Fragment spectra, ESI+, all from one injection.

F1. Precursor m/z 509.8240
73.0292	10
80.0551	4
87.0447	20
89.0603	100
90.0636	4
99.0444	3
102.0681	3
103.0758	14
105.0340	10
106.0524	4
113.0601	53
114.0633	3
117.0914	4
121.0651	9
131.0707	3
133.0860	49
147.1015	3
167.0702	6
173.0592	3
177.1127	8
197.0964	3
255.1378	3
Small ions: 121.0651 C8H9O+, 113.0601 C6H9O2+, 103.0758 C5H11O2+, 89.0603 C4H9O2+, 87.0447 C4H7O2+, 73.0292 C3H5O2+. Often a marker: 89.0603 (polyethylene glycol unit); isomers are possible. No confident formula. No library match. Observed at 682 s.

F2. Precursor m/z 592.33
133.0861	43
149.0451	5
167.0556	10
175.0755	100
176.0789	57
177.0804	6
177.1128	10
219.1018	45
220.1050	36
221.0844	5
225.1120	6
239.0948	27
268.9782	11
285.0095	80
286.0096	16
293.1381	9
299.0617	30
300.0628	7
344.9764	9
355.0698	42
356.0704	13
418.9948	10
Likely siloxane background ion. Observed at 683 s.

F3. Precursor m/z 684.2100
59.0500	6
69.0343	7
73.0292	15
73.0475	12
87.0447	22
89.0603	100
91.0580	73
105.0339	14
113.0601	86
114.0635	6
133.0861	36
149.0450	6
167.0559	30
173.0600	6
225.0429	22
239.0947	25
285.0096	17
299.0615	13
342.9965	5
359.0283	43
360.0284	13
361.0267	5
Small ions: 149.0450 C5H9O5+, 113.0601 C6H9O2+, 89.0603 C4H9O2+, 87.0447 C4H7O2+, 73.0292 C3H5O2+, 69.0343 C4H5O+, 59.0500 C3H7O+. Often a marker: 89.0603 (polyethylene glycol unit); isomers are possible. No confident formula. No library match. Observed at 683 s.

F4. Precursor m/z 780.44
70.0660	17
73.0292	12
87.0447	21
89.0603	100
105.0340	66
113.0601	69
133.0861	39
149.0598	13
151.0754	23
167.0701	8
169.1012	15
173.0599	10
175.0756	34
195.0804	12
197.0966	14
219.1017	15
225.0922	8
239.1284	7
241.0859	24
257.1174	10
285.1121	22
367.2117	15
Small ions: 113.0601 C6H9O2+, 89.0603 C4H9O2+, 87.0447 C4H7O2+, 73.0292 C3H5O2+, 70.0660 C4H8N+. Often a marker: 89.0603 (polyethylene glycol unit), 70.0660 (proline immonium); isomers are possible. No confident formula. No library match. Observed at 683 s.

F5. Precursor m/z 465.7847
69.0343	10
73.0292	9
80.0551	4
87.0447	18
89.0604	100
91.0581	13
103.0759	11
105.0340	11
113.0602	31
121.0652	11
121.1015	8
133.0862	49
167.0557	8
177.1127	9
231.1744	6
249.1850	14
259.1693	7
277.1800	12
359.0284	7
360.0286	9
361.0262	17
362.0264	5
Small ions: 121.1015 C9H13+, 121.0652 C8H9O+, 113.0602 C6H9O2+, 103.0759 C5H11O2+, 89.0604 C4H9O2+, 87.0447 C4H7O2+, 73.0292 C3H5O2+, 69.0343 C4H5O+. Often a marker: 89.0604 (polyethylene glycol unit); isomers are possible. No confident formula. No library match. Observed at 684 s.

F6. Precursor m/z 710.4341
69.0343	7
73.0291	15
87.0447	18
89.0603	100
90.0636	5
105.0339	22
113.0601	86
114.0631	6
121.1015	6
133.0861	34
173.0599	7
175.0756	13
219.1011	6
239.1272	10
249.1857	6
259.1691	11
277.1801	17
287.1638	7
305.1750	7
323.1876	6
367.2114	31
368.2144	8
Small ions: 121.1015 C9H13+, 113.0601 C6H9O2+, 89.0603 C4H9O2+, 87.0447 C4H7O2+, 73.0291 C3H5O2+, 69.0343 C4H5O+. Often a marker: 89.0603 (polyethylene glycol unit); isomers are possible. No confident formula. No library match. Observed at 684 s.

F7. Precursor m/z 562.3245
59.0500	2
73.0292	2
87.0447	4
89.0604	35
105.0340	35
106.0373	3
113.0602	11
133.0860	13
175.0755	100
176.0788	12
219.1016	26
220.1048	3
Small ions: 113.0602 C6H9O2+, 89.0604 C4H9O2+. Often a marker: 89.0604 (polyethylene glycol unit); isomers are possible. No confident formula. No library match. Observed at 684 s.

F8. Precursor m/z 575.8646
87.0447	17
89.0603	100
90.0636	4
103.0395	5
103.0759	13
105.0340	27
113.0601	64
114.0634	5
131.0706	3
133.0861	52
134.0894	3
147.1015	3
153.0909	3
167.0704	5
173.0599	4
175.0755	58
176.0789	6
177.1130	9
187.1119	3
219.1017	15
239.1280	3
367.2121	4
Small ions: 113.0601 C6H9O2+, 103.0759 C5H11O2+, 103.0395 C4H7O3+, 89.0603 C4H9O2+, 87.0447 C4H7O2+. Often a marker: 89.0603 (polyethylene glycol unit); isomers are possible. No confident formula. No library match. Observed at 685 s.

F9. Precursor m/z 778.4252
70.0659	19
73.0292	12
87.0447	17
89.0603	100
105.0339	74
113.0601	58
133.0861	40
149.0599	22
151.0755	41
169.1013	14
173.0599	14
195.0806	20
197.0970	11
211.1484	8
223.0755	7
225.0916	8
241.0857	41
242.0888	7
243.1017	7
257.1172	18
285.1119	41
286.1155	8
Small ions: 113.0601 C6H9O2+, 89.0603 C4H9O2+, 87.0447 C4H7O2+, 73.0292 C3H5O2+, 70.0659 C4H8N+. Often a marker: 89.0603 (polyethylene glycol unit), 70.0659 (proline immonium); isomers are possible. No confident formula. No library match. Observed at 685 s.

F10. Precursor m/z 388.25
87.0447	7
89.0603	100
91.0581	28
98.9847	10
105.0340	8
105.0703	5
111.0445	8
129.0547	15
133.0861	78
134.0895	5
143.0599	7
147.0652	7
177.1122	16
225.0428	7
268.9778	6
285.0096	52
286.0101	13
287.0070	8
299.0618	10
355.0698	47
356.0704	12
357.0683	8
Probably not a sample metabolite as such: magnesium adduct ion, MgC14H37N4O5Na+. Observed at 687 s.

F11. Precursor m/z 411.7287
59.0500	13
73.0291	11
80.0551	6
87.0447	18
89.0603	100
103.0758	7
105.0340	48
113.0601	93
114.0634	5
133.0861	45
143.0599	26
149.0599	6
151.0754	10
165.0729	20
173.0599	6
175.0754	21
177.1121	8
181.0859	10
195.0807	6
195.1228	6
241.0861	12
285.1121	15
Small ions: 113.0601 C6H9O2+, 103.0758 C5H11O2+, 89.0603 C4H9O2+, 87.0447 C4H7O2+, 73.0291 C3H5O2+. Often a marker: 89.0603 (polyethylene glycol unit); isomers are possible. No confident formula. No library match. Observed at 688 s.

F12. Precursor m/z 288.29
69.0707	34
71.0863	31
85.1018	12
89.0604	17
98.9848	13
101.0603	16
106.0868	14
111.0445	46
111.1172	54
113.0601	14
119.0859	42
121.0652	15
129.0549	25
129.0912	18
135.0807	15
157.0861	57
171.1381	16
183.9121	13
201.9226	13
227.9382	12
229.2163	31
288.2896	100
Small ions: 106.0868 C4H12NO2+, 89.0604 C4H9O2+, 85.1018 C6H13+, 71.0863 C5H11+, 69.0707 C5H9+. Often a marker: 89.0604 (polyethylene glycol unit); isomers are possible. No confident formula. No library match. Observed at 688 s.

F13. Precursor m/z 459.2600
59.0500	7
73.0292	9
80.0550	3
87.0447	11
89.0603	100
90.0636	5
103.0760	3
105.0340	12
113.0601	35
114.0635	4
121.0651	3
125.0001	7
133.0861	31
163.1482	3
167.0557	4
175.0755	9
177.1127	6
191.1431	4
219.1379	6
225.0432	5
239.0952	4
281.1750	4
Small ions: 113.0601 C6H9O2+, 89.0603 C4H9O2+, 87.0447 C4H7O2+, 73.0292 C3H5O2+, 59.0500 C3H7O+. Often a marker: 89.0603 (polyethylene glycol unit); isomers are possible. No confident formula. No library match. Observed at 688 s.

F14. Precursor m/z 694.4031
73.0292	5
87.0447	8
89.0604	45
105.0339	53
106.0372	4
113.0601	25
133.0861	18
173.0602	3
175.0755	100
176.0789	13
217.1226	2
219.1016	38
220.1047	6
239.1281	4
Small ions: 113.0601 C6H9O2+, 89.0604 C4H9O2+, 87.0447 C4H7O2+. Often a marker: 89.0604 (polyethylene glycol unit); isomers are possible. No confident formula. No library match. Observed at 688 s.

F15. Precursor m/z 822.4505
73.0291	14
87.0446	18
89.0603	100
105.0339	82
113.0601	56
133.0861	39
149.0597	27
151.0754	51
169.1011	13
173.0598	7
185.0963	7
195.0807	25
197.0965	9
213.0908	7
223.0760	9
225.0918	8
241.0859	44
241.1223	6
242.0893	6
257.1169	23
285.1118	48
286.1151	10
Small ions: 113.0601 C6H9O2+, 89.0603 C4H9O2+, 87.0446 C4H7O2+, 73.0291 C3H5O2+. Often a marker: 89.0603 (polyethylene glycol unit); isomers are possible. No confident formula. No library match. Observed at 689 s.

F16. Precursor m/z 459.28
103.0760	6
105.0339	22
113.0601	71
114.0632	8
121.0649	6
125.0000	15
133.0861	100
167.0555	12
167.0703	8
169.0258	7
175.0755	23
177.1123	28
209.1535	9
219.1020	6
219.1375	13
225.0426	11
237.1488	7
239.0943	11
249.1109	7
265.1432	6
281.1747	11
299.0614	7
Small ions: 121.0649 C8H9O+, 113.0601 C6H9O2+, 103.0760 C5H11O2+. No confident formula. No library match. Observed at 689 s.

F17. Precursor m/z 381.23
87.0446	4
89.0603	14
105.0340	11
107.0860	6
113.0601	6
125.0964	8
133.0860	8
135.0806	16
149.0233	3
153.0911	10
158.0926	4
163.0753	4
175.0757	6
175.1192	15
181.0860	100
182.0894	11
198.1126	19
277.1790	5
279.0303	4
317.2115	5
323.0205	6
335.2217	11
Small ions: 125.0964 C8H13O+, 113.0601 C6H9O2+, 107.0860 C8H11+, 89.0603 C4H9O2+. No confident formula. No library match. Observed at 689 s.

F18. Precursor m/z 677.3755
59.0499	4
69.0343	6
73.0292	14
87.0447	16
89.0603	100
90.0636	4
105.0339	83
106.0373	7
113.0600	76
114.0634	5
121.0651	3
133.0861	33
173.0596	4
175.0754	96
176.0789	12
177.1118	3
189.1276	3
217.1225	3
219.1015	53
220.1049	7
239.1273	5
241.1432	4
Small ions: 113.0600 C6H9O2+, 89.0603 C4H9O2+, 87.0447 C4H7O2+, 73.0292 C3H5O2+, 69.0343 C4H5O+. Often a marker: 89.0603 (polyethylene glycol unit); isomers are possible. No confident formula. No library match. Observed at 690 s.

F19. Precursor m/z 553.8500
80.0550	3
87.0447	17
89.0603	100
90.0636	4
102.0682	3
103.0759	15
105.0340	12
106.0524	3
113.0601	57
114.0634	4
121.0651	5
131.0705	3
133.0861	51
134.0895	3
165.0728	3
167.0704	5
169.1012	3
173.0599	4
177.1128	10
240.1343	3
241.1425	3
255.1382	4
Small ions: 121.0651 C8H9O+, 113.0601 C6H9O2+, 103.0759 C5H11O2+, 89.0603 C4H9O2+, 87.0447 C4H7O2+. Often a marker: 89.0603 (polyethylene glycol unit); isomers are possible. No confident formula. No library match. Observed at 690 s.

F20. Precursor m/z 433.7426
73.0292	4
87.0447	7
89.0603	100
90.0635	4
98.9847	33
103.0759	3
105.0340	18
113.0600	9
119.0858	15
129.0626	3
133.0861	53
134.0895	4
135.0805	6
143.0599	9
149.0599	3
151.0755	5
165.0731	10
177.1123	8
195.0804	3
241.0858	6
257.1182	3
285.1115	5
Small ions: 119.0858 C9H11+, 113.0600 C6H9O2+, 89.0603 C4H9O2+, 87.0447 C4H7O2+. Often a marker: 89.0603 (polyethylene glycol unit); isomers are possible. No confident formula. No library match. Observed at 690 s.

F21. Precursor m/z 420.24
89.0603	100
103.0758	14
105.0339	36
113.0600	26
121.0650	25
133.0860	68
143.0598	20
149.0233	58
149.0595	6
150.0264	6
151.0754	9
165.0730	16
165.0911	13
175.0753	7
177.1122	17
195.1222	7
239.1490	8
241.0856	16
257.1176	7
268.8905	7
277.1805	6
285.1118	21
Small ions: 121.0650 C8H9O+, 113.0600 C6H9O2+, 103.0758 C5H11O2+, 89.0603 C4H9O2+. Often a marker: 89.0603 (polyethylene glycol unit); isomers are possible. No confident formula. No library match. Observed at 690 s.

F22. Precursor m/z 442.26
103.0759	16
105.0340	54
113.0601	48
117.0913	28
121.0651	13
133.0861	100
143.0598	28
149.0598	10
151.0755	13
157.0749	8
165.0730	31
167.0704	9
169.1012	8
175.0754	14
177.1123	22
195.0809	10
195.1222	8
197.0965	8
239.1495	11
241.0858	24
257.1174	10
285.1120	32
Small ions: 121.0651 C8H9O+, 117.0913 C6H13O2+, 113.0601 C6H9O2+, 103.0759 C5H11O2+. No confident formula. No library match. Observed at 691 s.

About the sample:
Organism: Theonella swinhoei
Mass spectrometer: Q Exactive
Material: whole sponge
Strain: yellow chemotype
Study: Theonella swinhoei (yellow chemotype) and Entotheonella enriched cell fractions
